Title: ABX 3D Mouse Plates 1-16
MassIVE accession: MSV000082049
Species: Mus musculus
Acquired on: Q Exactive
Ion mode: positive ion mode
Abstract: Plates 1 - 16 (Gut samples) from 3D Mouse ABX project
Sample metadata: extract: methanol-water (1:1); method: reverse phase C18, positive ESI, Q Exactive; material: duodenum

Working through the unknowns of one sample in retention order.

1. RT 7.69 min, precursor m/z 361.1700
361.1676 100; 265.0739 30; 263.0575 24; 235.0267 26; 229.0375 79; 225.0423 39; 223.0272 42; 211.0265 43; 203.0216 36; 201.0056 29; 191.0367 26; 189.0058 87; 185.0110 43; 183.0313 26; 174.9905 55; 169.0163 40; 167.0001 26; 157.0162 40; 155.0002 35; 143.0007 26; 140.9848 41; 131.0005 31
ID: Probably not a sample metabolite as such: nickel adduct ion, NiC17H35O2S+. Estimated probability 0.69.

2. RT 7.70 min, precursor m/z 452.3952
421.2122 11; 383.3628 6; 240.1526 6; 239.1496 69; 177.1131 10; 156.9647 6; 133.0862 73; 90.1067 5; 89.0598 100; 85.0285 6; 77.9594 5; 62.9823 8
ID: [M+NH4]+ of C24H50O6; probably CCCCCCCCCCCCCCOCCOCCOCCOCCOCCO or a near isomer. Class: Organooxygen compounds. Estimated probability 0.73.
Peak assignments: 85.0285 C4H5O2+ | 239.1496 C10H23O6+
Ranked candidates for C24H50O6 [M+NH4]+: 73% CCCCCCCCCCCCCCOCCOCCOCCOCCOCCO | 27% not listed

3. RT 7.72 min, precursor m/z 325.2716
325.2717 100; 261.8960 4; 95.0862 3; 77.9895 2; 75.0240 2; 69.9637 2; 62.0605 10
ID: By mass alone: 95.0862 C7H11+, 62.0605 C2H8NO+. No formula scored well. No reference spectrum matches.

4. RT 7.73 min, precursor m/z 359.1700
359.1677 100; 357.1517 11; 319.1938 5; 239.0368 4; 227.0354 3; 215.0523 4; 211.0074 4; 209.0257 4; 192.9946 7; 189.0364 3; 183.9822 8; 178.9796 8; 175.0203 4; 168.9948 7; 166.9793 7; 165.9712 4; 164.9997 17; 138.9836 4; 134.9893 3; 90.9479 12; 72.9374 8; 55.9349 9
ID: Probably not a sample metabolite as such: iron adduct ion, FeC17H35O2S+. Estimated probability 0.84.

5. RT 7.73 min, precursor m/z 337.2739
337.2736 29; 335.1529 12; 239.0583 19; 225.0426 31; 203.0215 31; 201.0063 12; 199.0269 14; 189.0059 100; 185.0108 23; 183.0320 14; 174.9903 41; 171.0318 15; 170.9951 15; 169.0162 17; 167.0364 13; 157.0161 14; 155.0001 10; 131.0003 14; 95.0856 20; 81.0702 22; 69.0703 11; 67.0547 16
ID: The ion is C21H37O3+. A better scan would help confirm this. Much of the strong signal is not assigned to this ion.

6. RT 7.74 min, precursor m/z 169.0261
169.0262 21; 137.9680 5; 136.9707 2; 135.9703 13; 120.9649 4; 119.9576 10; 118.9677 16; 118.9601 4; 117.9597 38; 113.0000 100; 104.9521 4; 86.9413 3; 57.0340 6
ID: Likely formula C4H9O5P ([M+H]+, ion C4H10O5P+). A better scan would help confirm this. Estimated probability 0.84.
Peak assignments: 57.0340 C3H5O+ | 113.0000 CH6O4P+ | 169.0262 precursor
Ranked candidates for C4H9O5P [M+H]+: 12% methyl oxiran-2-ylmethyl hydrogen phosphate, COP(=O)(O)OCC1CO1 | 3% COP1(=O)OCC(O)CO1 | 85% not listed

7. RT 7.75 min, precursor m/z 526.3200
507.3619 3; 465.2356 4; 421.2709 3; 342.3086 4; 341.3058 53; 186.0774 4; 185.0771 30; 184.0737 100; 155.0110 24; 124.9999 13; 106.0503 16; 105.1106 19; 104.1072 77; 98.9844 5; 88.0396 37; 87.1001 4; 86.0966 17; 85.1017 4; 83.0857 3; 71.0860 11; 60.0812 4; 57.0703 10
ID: By mass alone: 106.0503 C3H8NO3+, 104.1072 C5H14NO+, 88.0396 C3H6NO2+, 86.0966 C5H12N+, 71.0860 C5H11+, 57.0703 C4H9+. Commonly read as 104.1072 (choline), though other structures fit. No formula scored well. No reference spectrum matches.

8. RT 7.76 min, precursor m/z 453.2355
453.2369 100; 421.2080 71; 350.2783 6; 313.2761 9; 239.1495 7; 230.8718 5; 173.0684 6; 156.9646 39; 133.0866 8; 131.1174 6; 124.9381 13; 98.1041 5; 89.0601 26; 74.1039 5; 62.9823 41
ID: By mass alone: 133.0866 C6H13O3+, 89.0601 C4H9O2+. Commonly read as 89.0601 (polyethylene glycol unit), though other structures fit. No formula scored well. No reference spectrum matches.
